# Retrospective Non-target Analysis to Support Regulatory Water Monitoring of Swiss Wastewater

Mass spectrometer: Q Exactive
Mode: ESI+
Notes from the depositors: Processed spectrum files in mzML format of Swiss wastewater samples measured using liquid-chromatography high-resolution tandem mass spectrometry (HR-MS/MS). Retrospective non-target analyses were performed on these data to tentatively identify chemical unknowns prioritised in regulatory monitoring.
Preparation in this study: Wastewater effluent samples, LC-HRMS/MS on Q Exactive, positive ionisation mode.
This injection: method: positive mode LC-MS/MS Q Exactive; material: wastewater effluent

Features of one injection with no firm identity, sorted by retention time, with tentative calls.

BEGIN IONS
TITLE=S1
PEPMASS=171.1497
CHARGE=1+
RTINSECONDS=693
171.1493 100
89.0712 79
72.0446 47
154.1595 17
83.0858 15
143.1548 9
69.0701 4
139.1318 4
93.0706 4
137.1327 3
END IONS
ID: [M+H]+ of C9H18N2O; best candidate, uncertain: 3-Cyclohexyl-1,1-dimethylurea, CN(C)C(=O)NC1CCCCC1.
Candidates for C9H18N2O [M+H]+, with the chance of each: 3-Cyclohexyl-1,1-dimethylurea, CN(C)C(=O)NC1CCCCC1, p=0.63 | none of these, p=0.37
Fragment ions: 69.0701 C5H9+ (loss of C4H10N2O) | 72.0446 C3H6NO+ (loss of C6H13N) | 83.0858 C6H11+ (loss of C3H8N2O) | 89.0712 C3H9N2O+ (loss of C6H10) | 93.0706 C7H9+ (loss of C2H10N2O) | 143.1548 C8H19N2+ (loss of CO) | 171.1493 precursor

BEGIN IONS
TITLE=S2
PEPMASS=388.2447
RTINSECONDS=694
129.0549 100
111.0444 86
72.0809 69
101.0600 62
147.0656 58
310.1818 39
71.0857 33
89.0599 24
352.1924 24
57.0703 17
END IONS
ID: Small ions: 147.0656 C6H11O4+, 129.0549 C6H9O3+, 111.0444 C6H7O2+, 101.0600 C5H9O2+, 89.0599 C4H9O2+, 72.0809 C4H10N+, 71.0857 C5H11+, 57.0703 C4H9+. Ranked ion formulas (unconfirmed): C18H34N3O6+ 0.11. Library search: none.

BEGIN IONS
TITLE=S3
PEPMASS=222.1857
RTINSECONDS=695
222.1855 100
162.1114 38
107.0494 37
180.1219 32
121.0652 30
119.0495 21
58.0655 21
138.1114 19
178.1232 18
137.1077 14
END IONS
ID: Composition C14H24NO+; not identified further. Class: Benzene and substituted derivatives. This scan alone may not settle the call.
Fragment ions: 58.0655 C3H8N+ (loss of C11H16O) | 107.0494 C7H7O+ (loss of C7H17N) | 119.0495 C8H7O+ (loss of C6H17N) | 121.0652 C8H9O+ (loss of C6H15N) | 178.1232 C11H16NO+ (loss of C3H8) | 222.1855 precursor

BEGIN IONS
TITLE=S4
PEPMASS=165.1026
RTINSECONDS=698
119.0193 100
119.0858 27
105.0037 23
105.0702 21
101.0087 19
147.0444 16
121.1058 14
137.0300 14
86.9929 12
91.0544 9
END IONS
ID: Composition C9H13N2O+; not identified further. This scan alone may not settle the call.

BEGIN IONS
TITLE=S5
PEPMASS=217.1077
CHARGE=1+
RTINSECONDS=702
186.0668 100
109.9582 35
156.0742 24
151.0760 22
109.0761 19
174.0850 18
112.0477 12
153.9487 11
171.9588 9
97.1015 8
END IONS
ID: Ion formula probably C10H17O5+. The call may need more than this one scan. Much of the strong signal is not assigned to this ion.

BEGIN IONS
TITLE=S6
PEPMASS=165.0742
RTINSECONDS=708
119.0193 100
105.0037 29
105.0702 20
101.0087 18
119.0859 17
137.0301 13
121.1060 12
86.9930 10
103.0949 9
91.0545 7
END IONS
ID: Small ions: 119.0859 C9H11+, 105.0702 C8H9+, 91.0545 C7H7+. Formula: undetermined. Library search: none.

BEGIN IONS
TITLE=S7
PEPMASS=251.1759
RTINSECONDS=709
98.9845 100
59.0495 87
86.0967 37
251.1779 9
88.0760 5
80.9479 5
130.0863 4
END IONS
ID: Ion formula probably C14H23N2O2+.
Fragment ions: 59.0495 C3H7O+ (loss of C11H16N2O) | 86.0967 C5H12N+ (loss of C9H11NO2) | 88.0760 C4H10NO+ (loss of C10H13NO) | 130.0863 C6H12NO2+ (loss of C8H11N) | 251.1779 precursor

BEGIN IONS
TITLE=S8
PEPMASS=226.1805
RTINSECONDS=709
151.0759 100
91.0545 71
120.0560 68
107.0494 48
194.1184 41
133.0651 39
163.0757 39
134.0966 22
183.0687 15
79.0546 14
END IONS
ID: Ion formula probably C13H24NO2+. The call may need more than this one scan.

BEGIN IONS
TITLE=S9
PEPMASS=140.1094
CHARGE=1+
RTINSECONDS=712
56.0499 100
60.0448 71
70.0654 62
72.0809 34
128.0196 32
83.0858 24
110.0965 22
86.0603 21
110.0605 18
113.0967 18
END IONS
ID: Small ions: 113.0967 C7H13O+, 110.0605 C6H8NO+, 60.0448 C2H6NO+, 56.0499 C3H6N+. Formula: undetermined. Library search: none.

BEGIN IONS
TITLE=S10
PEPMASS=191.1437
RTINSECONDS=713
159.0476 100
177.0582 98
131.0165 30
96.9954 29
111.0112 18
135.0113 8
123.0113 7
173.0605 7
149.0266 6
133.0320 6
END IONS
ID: Ion formula probably C13H19O+. Much of the strong signal is not assigned to this ion.

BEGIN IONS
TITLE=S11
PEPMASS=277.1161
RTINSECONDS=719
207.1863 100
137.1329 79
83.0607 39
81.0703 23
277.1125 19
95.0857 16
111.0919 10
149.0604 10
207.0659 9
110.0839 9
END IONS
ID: Small ions: 111.0919 C6H11N2+, 95.0857 C7H11+, 83.0607 C4H7N2+, 81.0703 C6H9+. Formula: undetermined. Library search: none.

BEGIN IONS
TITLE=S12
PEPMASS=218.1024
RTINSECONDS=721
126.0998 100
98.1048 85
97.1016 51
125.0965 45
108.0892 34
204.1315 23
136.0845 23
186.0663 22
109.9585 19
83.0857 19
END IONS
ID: Small ions: 83.0857 C6H11+. Formula: undetermined. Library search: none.

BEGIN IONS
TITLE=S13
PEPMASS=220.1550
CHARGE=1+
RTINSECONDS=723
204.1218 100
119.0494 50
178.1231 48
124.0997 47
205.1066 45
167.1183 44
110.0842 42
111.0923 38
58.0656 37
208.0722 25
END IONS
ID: Ion formula probably C10H22NO4+. This scan alone may not settle the call. Much of the strong signal is not assigned to this ion.

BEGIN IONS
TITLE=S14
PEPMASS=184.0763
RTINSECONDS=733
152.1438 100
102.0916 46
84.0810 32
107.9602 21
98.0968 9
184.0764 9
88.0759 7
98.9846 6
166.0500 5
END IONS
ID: Small ions: 88.0759 C4H10NO+. Formula: undetermined. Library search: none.

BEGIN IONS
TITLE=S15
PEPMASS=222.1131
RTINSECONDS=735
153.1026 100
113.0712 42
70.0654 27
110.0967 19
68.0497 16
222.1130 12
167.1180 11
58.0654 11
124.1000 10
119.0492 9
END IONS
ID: Ion formula probably C12H16NO3+. The call may need more than this one scan. Much of the strong signal is not assigned to this ion.

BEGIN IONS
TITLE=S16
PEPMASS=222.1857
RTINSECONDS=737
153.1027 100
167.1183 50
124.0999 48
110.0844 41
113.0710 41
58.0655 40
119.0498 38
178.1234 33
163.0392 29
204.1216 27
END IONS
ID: Ion C14H24NO+, likely [M+H]+ of C14H23NO; structure open. Much of the strong signal is not assigned to this ion.

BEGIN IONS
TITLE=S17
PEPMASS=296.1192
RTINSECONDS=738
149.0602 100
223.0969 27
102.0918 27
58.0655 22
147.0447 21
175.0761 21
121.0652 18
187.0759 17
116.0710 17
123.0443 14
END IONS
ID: Small ions: 58.0655 C3H8N+. Formula: undetermined. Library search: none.

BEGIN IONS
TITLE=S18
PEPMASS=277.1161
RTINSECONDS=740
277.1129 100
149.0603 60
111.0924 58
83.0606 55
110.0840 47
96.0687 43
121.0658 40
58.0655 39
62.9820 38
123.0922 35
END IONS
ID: Small ions: 123.0922 C7H11N2+, 111.0924 C6H11N2+, 83.0606 C4H7N2+, 58.0655 C3H8N+. Formula: undetermined. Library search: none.

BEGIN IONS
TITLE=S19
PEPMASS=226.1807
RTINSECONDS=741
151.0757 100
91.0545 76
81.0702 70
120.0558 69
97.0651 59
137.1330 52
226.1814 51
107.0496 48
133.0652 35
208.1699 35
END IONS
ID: Composition C13H24NO2+; not identified further. This scan alone may not settle the call.
Fragment ions: 81.0702 C6H9+ (loss of C7H15NO2) | 91.0545 C7H7+ (loss of C6H17NO2) | 97.0651 C6H9O+ (loss of C7H15NO) | 107.0496 C7H7O+ (loss of C6H17NO) | 137.1330 C10H17+ (loss of C3H7NO2) | 208.1699 C13H22NO+ (loss of H2O) | 226.1814 precursor

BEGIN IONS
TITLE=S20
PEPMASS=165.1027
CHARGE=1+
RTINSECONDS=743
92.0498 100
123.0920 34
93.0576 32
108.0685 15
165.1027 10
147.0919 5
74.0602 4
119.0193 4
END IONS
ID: Likely N-methyl-N'-phenylacetohydrazide, CC(=O)N(C)Nc1ccccc1 or a close isomer (C9H12N2O, [M+H]+). Class: Benzene and substituted derivatives.
Candidates for C9H12N2O [M+H]+, with the chance of each: N-methyl-N'-phenylacetohydrazide, CC(=O)N(C)Nc1ccccc1, p=0.43 | none of these, p=0.57
Fragment ions: 74.0602 C3H8NO+ (loss of C6H5N) | 92.0498 C6H6N+ (loss of C3H7NO) | 93.0576 C6H7N+• | 108.0685 C6H8N2+• | 123.0920 C7H11N2+ (loss of C2H2O) | 147.0919 C9H11N2+ (loss of H2O) | 165.1027 precursor

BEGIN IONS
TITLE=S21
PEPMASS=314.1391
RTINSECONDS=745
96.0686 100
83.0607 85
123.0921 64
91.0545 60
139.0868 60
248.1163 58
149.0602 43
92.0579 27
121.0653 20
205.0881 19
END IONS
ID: Small ions: 139.0868 C7H11N2O+, 123.0921 C7H11N2+, 121.0653 C8H9O+, 91.0545 C7H7+, 83.0607 C4H7N2+. Formula: undetermined. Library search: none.

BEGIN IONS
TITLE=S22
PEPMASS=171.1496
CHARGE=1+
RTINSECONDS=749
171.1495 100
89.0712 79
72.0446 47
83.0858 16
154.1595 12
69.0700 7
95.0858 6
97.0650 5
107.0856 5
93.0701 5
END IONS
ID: [M+H]+ of C9H18N2O; best candidate, uncertain: 3-Cyclohexyl-1,1-dimethylurea, CN(C)C(=O)NC1CCCCC1.
Candidates for C9H18N2O [M+H]+, with the chance of each: 3-Cyclohexyl-1,1-dimethylurea, CN(C)C(=O)NC1CCCCC1, p=0.63 | none of these, p=0.37
Fragment ions: 69.0700 C5H9+ (loss of C4H10N2O) | 72.0446 C3H6NO+ (loss of C6H13N) | 83.0858 C6H11+ (loss of C3H8N2O) | 89.0712 C3H9N2O+ (loss of C6H10) | 93.0701 C7H9+ (loss of C2H10N2O) | 95.0858 C7H11+ (loss of C2H8N2O) | 97.0650 C6H9O+ (loss of C3H10N2) | 107.0856 C8H11+ (loss of CH8N2O) | 171.1495 precursor

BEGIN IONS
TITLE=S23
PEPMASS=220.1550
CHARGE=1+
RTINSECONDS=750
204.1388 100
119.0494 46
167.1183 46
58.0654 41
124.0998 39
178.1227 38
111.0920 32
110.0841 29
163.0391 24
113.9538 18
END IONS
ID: Small ions: 111.0920 C6H11N2+, 58.0654 C3H8N+. Formula: undetermined. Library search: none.

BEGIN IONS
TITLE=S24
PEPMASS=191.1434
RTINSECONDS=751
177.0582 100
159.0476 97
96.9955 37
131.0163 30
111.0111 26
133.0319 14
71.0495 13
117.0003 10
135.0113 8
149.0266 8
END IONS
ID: Ion formula probably C13H19O+. Much of the strong signal is not assigned to this ion.

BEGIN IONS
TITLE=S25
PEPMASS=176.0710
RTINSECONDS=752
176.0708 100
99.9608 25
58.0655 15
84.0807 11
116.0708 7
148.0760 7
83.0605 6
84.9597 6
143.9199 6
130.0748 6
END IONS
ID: Composition C10H10NO2+; not identified further. This scan alone may not settle the call.

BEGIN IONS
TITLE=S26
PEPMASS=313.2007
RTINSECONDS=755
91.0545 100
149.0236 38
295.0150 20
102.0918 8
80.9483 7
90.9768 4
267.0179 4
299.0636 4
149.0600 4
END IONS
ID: Small ions: 102.0918 C5H12NO+, 91.0545 C7H7+. Formula: undetermined. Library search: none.

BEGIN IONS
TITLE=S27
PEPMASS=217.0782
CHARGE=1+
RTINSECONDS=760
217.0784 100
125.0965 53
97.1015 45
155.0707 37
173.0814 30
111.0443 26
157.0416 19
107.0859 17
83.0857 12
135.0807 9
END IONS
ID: Ion formula probably C13H14OP+. The call may need more than this one scan.

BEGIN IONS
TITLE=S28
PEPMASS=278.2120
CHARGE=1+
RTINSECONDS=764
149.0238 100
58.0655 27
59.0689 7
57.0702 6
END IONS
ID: Composition C17H28NO2+; not identified further. Much of the strong signal is not assigned to this ion.

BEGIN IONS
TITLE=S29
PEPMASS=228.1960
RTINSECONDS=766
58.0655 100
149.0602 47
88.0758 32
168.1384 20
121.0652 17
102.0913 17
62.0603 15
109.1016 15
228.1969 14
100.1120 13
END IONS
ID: Composition C13H26NO2+; not identified further. This scan alone may not settle the call.
Fragment ions: 58.0655 C3H8N+ (loss of C10H18O2) | 62.0603 C2H8NO+ (loss of C11H18O) | 88.0758 C4H10NO+ (loss of C9H16O) | 100.1120 C6H14N+ (loss of C7H12O2) | 102.0913 C5H12NO+ (loss of C8H14O) | 109.1016 C8H13+ (loss of C5H13NO2) | 121.0652 C8H9O+ (loss of C5H17NO) | 168.1384 C10H18NO+ (loss of C3H8O) | 228.1969 precursor

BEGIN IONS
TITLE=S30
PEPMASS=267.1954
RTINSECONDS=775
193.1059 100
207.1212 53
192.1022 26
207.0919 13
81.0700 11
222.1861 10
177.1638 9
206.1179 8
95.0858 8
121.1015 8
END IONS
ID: Small ions: 121.1015 C9H13+, 95.0858 C7H11+, 81.0700 C6H9+. Formula: undetermined. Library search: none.

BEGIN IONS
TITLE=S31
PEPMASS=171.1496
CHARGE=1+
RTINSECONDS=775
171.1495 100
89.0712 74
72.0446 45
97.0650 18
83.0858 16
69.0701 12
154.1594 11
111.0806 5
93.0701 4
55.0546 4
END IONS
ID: [M+H]+ of C9H18N2O; best candidate, uncertain: 3-Cyclohexyl-1,1-dimethylurea, CN(C)C(=O)NC1CCCCC1.
Candidates for C9H18N2O [M+H]+, with the chance of each: 3-Cyclohexyl-1,1-dimethylurea, CN(C)C(=O)NC1CCCCC1, p=0.62 | none of these, p=0.38
Fragment ions: 55.0546 C4H7+ (loss of C5H12N2O) | 69.0701 C5H9+ (loss of C4H10N2O) | 72.0446 C3H6NO+ (loss of C6H13N) | 83.0858 C6H11+ (loss of C3H8N2O) | 89.0712 C3H9N2O+ (loss of C6H10) | 93.0701 C7H9+ (loss of C2H10N2O) | 97.0650 C6H9O+ (loss of C3H10N2) | 111.0806 C7H11O+ (loss of C2H8N2) | 171.1495 precursor

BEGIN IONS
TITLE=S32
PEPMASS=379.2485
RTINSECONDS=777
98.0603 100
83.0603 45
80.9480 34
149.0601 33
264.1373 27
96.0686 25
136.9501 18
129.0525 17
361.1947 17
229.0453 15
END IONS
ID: Small ions: 98.0603 C5H8NO+, 83.0603 C4H7N2+. Formula: undetermined. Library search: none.

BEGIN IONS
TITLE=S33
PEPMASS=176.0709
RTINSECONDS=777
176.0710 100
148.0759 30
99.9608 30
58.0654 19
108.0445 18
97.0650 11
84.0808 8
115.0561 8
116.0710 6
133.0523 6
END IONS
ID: Ion formula probably C10H10NO2+. The call may need more than this one scan.

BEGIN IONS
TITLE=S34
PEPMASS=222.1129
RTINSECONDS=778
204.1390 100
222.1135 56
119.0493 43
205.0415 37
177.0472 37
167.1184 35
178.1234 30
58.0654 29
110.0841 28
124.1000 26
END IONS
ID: Ion C12H16NO3+, likely [M+H]+ of C12H15NO3; structure open.
